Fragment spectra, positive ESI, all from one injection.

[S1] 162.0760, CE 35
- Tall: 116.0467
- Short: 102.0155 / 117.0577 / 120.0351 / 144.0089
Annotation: Best ion formula, uncertain: C6H12NO4+. A better scan would help confirm this. RT = 593 s

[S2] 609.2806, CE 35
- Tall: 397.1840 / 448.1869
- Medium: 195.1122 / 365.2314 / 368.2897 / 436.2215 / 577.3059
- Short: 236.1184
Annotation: Tentatively Reserpine, COC(=O)C1C2CC3c4[nH]c5cc(OC)ccc5c4CCN3CC2CC(OC(=O)c2cc(OC)c(OC)c(OC)c2)C1OC (C33H40N2O9, [M+H]+). A better scan would help confirm this. RT = 593 s.
Structure candidates for C33H40N2O9 [M+H]+, most likely first: Reserpine, COC(=O)C1C2CC3c4[nH]c5cc(OC)ccc5c4CCN3CC2CC(OC(=O)c2cc(OC)c(OC)c(OC)c2)C1OC 0.52 | Methoserpidine, COC(=O)C1C2CC3c4[nH]c5ccc(OC)cc5c4CCN3CC2CC(OC(=O)c2cc(OC)c(OC)c(OC)c2)C1OC 0.13 | not listed 0.35
Peak assignments: m/z 397.1840 C20H29O8+ | m/z 195.1122 C10H15N2O2+

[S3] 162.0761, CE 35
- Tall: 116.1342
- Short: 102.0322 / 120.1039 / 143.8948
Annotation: Best ion formula, uncertain: C6H12NO4+. A better scan would help confirm this. Much of the strong signal is not assigned to this ion. RT = 594 s

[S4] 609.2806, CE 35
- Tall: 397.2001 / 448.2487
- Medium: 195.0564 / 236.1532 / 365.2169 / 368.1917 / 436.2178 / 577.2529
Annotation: Tentatively Reserpine, COC(=O)C1C2CC3c4[nH]c5cc(OC)ccc5c4CCN3CC2CC(OC(=O)c2cc(OC)c(OC)c(OC)c2)C1OC (C33H40N2O9, [M+H]+). A better scan would help confirm this. RT = 595 s.
Structure candidates for C33H40N2O9 [M+H]+, most likely first: Reserpine, COC(=O)C1C2CC3c4[nH]c5cc(OC)ccc5c4CCN3CC2CC(OC(=O)c2cc(OC)c(OC)c(OC)c2)C1OC 0.52 | Methoserpidine, COC(=O)C1C2CC3c4[nH]c5ccc(OC)cc5c4CCN3CC2CC(OC(=O)c2cc(OC)c(OC)c(OC)c2)C1OC 0.13 | not listed 0.35
Peak assignments: m/z 577.2529 C32H37N2O8+ | m/z 448.2487 C28H34NO4+ | m/z 368.1917 C15H30NO9+ | m/z 365.2169 C17H33O8+ | m/z 195.0564 C12H7N2O+

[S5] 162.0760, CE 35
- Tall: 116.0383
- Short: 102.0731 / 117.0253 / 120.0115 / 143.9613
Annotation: Best ion formula, uncertain: C6H12NO4+. A better scan would help confirm this. Much of the strong signal is not assigned to this ion. RT = 596 s

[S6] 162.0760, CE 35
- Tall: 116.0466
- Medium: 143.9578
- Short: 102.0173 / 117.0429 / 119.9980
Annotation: Best ion formula, uncertain: C6H12NO4+. A better scan would help confirm this. RT = 598 s.
Peak assignments: m/z 102.0173 C3H4NO3+

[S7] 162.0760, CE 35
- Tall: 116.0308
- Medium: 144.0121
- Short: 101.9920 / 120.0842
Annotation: Best ion formula, uncertain: C6H12NO4+. A better scan would help confirm this. Much of the strong signal is not assigned to this ion. RT = 600 s

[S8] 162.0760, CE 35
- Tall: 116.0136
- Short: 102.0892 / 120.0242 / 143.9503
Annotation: Best ion formula, uncertain: C6H12NO4+. A better scan would help confirm this. Much of the strong signal is not assigned to this ion. RT = 602 s

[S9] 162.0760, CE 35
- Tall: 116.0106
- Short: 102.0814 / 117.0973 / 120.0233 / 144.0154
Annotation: Best ion formula, uncertain: C6H12NO4+. A better scan would help confirm this. RT = 605 s.
Structure candidates for C6H11NO4 [M+H]+, most likely first: CC(CC(N)C(=O)O)C(=O)O 0.16 | not listed 0.84

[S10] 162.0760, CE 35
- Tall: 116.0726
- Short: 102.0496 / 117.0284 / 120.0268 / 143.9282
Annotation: Best ion formula, uncertain: C6H12NO4+. RT = 607 s

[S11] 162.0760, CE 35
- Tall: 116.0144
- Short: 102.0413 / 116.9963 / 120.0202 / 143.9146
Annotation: Best ion formula, uncertain: C6H12NO4+. A better scan would help confirm this. Much of the strong signal is not assigned to this ion. RT = 608 s

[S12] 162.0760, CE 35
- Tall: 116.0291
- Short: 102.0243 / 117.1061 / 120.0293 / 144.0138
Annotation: Best ion formula, uncertain: C6H12NO4+. Much of the strong signal is not assigned to this ion. RT = 610 s

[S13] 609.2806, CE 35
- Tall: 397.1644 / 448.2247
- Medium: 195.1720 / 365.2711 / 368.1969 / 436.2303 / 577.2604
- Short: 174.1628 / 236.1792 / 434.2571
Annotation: Tentatively Reserpine, COC(=O)C1C2CC3c4[nH]c5cc(OC)ccc5c4CCN3CC2CC(OC(=O)c2cc(OC)c(OC)c(OC)c2)C1OC (C33H40N2O9, [M+H]+). A better scan would help confirm this. RT = 611 s.
Structure candidates for C33H40N2O9 [M+H]+, most likely first: Reserpine, COC(=O)C1C2CC3c4[nH]c5cc(OC)ccc5c4CCN3CC2CC(OC(=O)c2cc(OC)c(OC)c(OC)c2)C1OC 0.64 | Methoserpidine, COC(=O)C1C2CC3c4[nH]c5ccc(OC)cc5c4CCN3CC2CC(OC(=O)c2cc(OC)c(OC)c(OC)c2)C1OC 0.03 | not listed 0.33
Peak assignments: m/z 448.2247 C31H30NO2+

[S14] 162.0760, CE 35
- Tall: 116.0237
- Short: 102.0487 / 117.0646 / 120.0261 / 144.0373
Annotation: Best ion formula, uncertain: C6H12NO4+. A better scan would help confirm this. Much of the strong signal is not assigned to this ion. RT = 612 s

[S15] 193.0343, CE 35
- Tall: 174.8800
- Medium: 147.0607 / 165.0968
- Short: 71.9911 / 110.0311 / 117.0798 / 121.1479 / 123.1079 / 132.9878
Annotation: Reads as inorganic or metal-containing ion. A better scan would help confirm this. RT = 612 s

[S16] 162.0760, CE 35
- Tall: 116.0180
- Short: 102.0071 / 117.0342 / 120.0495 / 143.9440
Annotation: Best ion formula, uncertain: C6H12NO4+. A better scan would help confirm this. Much of the strong signal is not assigned to this ion. RT = 613 s

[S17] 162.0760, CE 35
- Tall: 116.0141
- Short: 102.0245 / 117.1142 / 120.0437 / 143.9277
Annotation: Best ion formula, uncertain: C6H12NO4+. A better scan would help confirm this. Much of the strong signal is not assigned to this ion. RT = 615 s

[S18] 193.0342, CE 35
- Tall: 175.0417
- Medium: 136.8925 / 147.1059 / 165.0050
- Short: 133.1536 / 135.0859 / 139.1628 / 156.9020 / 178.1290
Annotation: Reads as inorganic or metal-containing ion. A better scan would help confirm this. RT = 616 s

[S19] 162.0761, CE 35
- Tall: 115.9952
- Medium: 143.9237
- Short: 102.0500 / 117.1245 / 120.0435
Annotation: Best ion formula, uncertain: C6H12NO4+. A better scan would help confirm this. Much of the strong signal is not assigned to this ion. RT = 617 s

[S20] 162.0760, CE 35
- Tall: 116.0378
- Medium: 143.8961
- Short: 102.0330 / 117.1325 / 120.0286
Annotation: Best ion formula, uncertain: C6H12NO4+. Much of the strong signal is not assigned to this ion. RT = 619 s

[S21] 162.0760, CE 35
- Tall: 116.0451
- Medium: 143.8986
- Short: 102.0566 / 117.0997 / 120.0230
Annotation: The ion is C6H12NO4+. A better scan would help confirm this. Much of the strong signal is not assigned to this ion. RT = 620 s

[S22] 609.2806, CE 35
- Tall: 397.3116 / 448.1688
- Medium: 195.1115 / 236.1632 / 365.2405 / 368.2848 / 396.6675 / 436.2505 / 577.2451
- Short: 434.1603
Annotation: Best ion formula, uncertain: C33H41N2O9+. A better scan would help confirm this. RT = 621 s

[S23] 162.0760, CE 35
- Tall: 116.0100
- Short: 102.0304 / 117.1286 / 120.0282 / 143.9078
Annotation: Best ion formula, uncertain: C6H12NO4+. RT = 622 s.
Peak assignments: m/z 120.0282 C3H6NO4+

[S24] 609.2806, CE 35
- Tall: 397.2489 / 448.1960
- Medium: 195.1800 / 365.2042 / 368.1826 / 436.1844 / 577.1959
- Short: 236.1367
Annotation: Tentatively Reserpine, COC(=O)C1C2CC3c4[nH]c5cc(OC)ccc5c4CCN3CC2CC(OC(=O)c2cc(OC)c(OC)c(OC)c2)C1OC or a related isomer (C33H40N2O9, [M+H]+). Likely class: Corynanthean-type alkaloids. A better scan would help confirm this. RT = 623 s.
Structure candidates for C33H40N2O9 [M+H]+, most likely first: Reserpine, COC(=O)C1C2CC3c4[nH]c5cc(OC)ccc5c4CCN3CC2CC(OC(=O)c2cc(OC)c(OC)c(OC)c2)C1OC 0.28 | Methoserpidine, COC(=O)C1C2CC3c4[nH]c5ccc(OC)cc5c4CCN3CC2CC(OC(=O)c2cc(OC)c(OC)c(OC)c2)C1OC 0.07 | not listed 0.65
Peak assignments: m/z 448.1960 C23H30NO8+

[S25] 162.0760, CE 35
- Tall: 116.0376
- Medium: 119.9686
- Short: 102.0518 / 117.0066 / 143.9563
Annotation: The ion is C6H12NO4+. A better scan would help confirm this. Much of the strong signal is not assigned to this ion. RT = 623 s

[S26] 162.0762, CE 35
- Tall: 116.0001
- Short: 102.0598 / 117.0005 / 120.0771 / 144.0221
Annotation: The ion is C6H12NO4+. A better scan would help confirm this. Much of the strong signal is not assigned to this ion. RT = 625 s

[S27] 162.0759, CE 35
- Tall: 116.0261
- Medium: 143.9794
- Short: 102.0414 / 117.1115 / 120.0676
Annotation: Best ion formula, uncertain: C6H12NO4+. A better scan would help confirm this. Much of the strong signal is not assigned to this ion. RT = 628 s

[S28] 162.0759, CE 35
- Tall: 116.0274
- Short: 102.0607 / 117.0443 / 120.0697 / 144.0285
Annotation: Best ion formula, uncertain: C6H12NO4+. Much of the strong signal is not assigned to this ion. RT = 630 s

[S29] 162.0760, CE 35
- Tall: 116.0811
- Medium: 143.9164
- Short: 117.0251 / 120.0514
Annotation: Best ion formula, uncertain: C6H12NO4+. A better scan would help confirm this. Much of the strong signal is not assigned to this ion. RT = 631 s

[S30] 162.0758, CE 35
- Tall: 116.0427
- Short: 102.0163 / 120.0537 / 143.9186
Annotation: Best ion formula, uncertain: C6H12NO4+. A better scan would help confirm this. Much of the strong signal is not assigned to this ion. RT = 633 s

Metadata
Species named by the depositors: Cucurbita maxima
Instrument: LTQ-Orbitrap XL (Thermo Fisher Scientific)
Run details: treatment: raw; organism: Cucurbita maxima; isolate: KDRI2022_SE67_CM0001; tissue: fruit
Project: LC-MS analysis of boiled squash
